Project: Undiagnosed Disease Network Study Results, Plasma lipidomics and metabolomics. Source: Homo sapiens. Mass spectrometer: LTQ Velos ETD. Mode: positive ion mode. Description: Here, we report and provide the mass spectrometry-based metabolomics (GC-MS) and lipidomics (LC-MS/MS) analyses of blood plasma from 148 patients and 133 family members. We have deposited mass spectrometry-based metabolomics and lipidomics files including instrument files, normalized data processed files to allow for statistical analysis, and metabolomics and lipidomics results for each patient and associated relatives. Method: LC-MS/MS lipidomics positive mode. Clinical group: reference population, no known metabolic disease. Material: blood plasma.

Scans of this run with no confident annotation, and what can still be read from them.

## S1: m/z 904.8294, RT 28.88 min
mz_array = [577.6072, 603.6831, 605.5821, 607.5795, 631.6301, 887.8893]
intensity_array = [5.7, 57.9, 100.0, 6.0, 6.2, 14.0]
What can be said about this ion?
Best ion formula, uncertain: C57H110NO6+. This scan alone may not settle the call.

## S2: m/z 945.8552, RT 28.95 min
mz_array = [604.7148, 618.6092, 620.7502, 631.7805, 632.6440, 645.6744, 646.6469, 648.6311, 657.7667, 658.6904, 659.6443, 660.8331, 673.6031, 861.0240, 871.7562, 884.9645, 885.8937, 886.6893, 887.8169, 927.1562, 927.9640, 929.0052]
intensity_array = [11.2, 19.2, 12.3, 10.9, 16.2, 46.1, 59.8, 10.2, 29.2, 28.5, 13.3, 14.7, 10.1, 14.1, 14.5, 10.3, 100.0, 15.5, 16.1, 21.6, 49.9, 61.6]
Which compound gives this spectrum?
Best ion formula, uncertain: C59H113N2O6+. This ion alone may not settle the call.

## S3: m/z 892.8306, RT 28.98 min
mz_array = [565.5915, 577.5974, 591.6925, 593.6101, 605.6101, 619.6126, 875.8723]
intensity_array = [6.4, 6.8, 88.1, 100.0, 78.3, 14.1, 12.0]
assignment = ["C38H77O2+", "", "", "", "", "", ""]
What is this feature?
Best ion formula, uncertain: C56H110NO6+. Likely class: Glycerolipids. This scan alone may not settle the call.

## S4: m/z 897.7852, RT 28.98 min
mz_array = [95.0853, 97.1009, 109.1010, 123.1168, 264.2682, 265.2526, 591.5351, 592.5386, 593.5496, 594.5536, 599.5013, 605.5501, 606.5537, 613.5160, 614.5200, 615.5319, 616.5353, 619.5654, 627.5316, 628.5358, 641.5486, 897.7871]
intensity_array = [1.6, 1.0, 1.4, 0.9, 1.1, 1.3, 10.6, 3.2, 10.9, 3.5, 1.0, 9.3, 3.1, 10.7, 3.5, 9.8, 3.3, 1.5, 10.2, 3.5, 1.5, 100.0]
assignment = ["C7H11+", "C7H13+", "C8H13+", "C9H15+", "", "C18H33O+", "C38H71O4+", "", "C38H73O4+", "", "C37H68NaO4+", "C39H73O4+", "", "C38H70NaO4+", "", "", "", "C40H75O4+", "C39H72NaO4+", "", "C40H74NaO4+", "precursor"]
What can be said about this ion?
C56H106NaO6+; most likely C56H106O6 as [M+Na]+. No structure assigned. Likely class: Glycerolipids.

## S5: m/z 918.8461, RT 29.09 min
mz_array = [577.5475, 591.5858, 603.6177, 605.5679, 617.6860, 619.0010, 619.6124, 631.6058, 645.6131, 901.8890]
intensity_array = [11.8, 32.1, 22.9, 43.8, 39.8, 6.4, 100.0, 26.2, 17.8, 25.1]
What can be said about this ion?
Best ion formula, uncertain: C58H112NO6+.

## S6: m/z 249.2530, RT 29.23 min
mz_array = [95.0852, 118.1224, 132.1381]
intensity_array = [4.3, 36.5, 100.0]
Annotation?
Low-mass fragments fit 132.1381 C7H18NO+, 118.1224 C6H16NO+. No formula scored well. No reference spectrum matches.

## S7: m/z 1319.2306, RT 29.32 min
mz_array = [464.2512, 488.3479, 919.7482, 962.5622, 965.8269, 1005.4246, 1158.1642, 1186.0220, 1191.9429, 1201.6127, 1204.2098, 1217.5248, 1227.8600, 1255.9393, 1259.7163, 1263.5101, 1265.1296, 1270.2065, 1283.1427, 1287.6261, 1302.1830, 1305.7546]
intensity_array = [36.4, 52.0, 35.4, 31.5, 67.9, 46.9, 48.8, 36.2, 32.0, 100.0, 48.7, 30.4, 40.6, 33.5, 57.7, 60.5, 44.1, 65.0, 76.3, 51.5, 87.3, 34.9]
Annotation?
Ion formula C90H160NO4+; adduct and structure open. This ion alone may not settle the call.

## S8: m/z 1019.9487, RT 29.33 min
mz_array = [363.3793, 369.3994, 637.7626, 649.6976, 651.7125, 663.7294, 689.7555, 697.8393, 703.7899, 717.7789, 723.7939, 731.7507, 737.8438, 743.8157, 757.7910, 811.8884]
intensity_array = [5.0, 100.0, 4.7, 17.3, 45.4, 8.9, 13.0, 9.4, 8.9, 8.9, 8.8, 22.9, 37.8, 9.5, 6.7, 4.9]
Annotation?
Best ion formula, uncertain: C72H123O2+. This scan alone may not settle the call. Much of the strong signal is not assigned to this ion.

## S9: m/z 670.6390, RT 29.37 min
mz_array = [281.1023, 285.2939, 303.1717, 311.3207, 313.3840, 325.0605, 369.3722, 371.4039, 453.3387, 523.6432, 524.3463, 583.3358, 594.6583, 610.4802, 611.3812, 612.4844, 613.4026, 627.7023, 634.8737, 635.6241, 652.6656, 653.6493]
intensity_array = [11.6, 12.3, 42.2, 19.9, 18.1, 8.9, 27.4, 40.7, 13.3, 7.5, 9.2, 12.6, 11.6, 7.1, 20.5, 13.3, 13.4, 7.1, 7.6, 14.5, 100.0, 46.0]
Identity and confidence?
Best ion formula, uncertain: C45H82NO2+. The selected precursor is its M+2 isotope peak.

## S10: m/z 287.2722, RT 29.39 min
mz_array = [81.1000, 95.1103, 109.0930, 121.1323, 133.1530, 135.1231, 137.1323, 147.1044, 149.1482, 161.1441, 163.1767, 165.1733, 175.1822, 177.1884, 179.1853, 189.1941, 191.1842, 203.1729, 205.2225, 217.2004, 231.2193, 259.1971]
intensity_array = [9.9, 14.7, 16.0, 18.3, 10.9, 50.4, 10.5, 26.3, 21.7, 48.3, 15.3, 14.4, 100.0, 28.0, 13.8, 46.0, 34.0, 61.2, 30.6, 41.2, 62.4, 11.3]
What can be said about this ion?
Ion formula C21H35+; adduct and structure open. This scan alone may not settle the call. Much of the strong signal is not assigned to this ion.

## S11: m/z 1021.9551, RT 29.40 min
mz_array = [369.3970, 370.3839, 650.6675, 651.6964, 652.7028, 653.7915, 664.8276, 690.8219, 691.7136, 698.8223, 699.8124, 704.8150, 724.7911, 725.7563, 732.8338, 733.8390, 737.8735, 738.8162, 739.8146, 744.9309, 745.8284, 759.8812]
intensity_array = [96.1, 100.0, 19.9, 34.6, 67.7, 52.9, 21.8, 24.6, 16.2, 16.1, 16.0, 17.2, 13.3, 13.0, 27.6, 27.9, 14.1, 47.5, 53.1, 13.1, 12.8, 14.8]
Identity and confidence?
Best ion formula, uncertain: C72H123O2+. The selected precursor is its M+2 isotope peak.

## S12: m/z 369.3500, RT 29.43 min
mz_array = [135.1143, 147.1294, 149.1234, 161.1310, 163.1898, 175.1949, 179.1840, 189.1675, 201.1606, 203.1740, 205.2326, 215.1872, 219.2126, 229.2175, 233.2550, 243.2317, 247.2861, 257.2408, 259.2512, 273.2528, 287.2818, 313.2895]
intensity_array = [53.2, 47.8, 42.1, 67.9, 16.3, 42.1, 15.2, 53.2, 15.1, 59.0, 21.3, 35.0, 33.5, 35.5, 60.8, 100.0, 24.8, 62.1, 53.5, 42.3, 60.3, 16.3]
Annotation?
Best ion formula, uncertain: C27H45+. This scan alone may not settle the call. Much of the strong signal is not assigned to this ion.

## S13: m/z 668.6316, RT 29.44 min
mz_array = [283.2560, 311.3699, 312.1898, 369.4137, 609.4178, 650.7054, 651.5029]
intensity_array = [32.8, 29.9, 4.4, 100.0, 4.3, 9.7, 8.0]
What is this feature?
Best ion formula, uncertain: C45H82NO2+. Much of the strong signal is not assigned to this ion.

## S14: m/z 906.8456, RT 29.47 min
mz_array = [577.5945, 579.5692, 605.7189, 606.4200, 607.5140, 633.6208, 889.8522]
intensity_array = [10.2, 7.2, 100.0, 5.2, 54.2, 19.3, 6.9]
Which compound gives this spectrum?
Best ion formula, uncertain: C57H112NO6+. This scan alone may not settle the call.

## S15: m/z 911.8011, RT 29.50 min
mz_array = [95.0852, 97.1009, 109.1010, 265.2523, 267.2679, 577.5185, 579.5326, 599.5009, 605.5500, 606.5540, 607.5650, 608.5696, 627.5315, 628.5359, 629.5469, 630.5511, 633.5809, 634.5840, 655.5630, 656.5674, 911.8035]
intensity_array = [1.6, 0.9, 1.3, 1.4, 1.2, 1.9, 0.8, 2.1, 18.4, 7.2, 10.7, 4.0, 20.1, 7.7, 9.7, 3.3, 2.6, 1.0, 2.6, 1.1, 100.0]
assignment = ["C7H11+", "C7H13+", "C8H13+", "C18H33O+", "C18H35O+", "C37H69O4+", "", "C37H68NaO4+", "C39H73O4+", "", "C39H75O4+", "", "C39H72NaO4+", "", "", "", "C41H77O4+", "", "C41H76NaO4+", "", "precursor"]
Annotation?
C57H108NaO6+; most likely C57H108O6 as [M+Na]+. No structure assigned. Likely class: Glycerolipids.

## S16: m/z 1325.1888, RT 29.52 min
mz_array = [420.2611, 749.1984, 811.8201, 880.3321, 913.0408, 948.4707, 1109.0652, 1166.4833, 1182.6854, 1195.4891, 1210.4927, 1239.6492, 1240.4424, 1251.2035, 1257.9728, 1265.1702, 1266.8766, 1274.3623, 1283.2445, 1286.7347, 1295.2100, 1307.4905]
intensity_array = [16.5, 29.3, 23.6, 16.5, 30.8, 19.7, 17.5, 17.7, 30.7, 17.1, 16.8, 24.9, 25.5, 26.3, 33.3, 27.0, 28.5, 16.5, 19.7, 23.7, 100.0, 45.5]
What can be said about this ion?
Neutral losses: C2H4O2 to 1265.1702. No formula scored well. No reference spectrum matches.

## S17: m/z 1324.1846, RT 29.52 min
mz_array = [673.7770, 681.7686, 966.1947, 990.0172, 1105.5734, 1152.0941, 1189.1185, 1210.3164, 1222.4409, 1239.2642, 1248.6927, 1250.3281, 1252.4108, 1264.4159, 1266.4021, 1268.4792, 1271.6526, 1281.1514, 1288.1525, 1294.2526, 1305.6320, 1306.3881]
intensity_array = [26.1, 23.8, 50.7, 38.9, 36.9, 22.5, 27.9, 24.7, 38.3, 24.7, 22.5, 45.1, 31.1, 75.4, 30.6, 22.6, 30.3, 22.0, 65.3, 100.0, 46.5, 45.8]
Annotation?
Ion formula C90H156NaO4+; adduct and structure open. This ion alone may not settle the call.

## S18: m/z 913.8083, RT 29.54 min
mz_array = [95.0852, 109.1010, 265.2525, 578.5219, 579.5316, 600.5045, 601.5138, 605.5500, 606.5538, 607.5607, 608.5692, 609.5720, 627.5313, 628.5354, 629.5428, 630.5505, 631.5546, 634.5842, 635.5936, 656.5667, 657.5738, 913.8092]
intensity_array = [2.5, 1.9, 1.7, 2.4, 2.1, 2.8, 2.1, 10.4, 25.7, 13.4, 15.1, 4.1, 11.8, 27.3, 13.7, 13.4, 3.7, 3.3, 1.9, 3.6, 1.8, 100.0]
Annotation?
Best ion formula, uncertain: C57H108NaO6+. The selected precursor is its M+2 isotope peak.

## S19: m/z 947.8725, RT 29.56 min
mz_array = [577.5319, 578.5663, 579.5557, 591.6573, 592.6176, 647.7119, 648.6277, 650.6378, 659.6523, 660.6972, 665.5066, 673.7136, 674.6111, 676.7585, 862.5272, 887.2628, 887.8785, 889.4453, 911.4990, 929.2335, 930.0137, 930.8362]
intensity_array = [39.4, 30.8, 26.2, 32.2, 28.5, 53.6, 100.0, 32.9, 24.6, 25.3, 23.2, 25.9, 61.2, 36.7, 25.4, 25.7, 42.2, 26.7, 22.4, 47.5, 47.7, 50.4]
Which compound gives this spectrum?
Best ion formula, uncertain: C59H115N2O6+. This scan alone may not settle the call.

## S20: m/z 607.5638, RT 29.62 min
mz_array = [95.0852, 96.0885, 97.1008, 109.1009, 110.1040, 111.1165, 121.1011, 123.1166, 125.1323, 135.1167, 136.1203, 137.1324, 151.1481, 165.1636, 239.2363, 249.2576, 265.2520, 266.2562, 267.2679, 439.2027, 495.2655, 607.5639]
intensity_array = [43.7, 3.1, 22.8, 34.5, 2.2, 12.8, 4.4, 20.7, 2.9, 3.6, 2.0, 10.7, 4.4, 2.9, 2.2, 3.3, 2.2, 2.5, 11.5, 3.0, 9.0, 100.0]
assignment = ["C7H11+", "", "C7H13+", "C8H13+", "", "C8H15+", "C9H13+", "C9H15+", "C9H17+", "C10H15+", "", "C10H17+", "C11H19+", "C12H21+", "C16H31O+", "C18H33+", "C18H33O+", "", "C18H35O+", "", "", "precursor"]
What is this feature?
Ion formula C39H75O4+; adduct and structure open. Likely class: Glycerolipids.

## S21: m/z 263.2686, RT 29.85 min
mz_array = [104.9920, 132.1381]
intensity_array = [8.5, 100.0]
assignment = ["", "C7H18NO+ loss of C7H17NO"]
Which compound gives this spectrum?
Best ion formula, uncertain: C14H35N2O2+.

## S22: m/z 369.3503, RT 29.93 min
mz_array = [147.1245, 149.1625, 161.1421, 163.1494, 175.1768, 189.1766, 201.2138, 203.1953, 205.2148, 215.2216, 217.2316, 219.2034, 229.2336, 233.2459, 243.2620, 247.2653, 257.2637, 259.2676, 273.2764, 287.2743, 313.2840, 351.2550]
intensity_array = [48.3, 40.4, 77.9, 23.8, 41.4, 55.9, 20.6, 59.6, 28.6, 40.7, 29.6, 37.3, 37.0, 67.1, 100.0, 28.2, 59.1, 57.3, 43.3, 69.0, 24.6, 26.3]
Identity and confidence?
Best ion formula, uncertain: C27H45+. This scan alone may not settle the call. Much of the strong signal is not assigned to this ion.
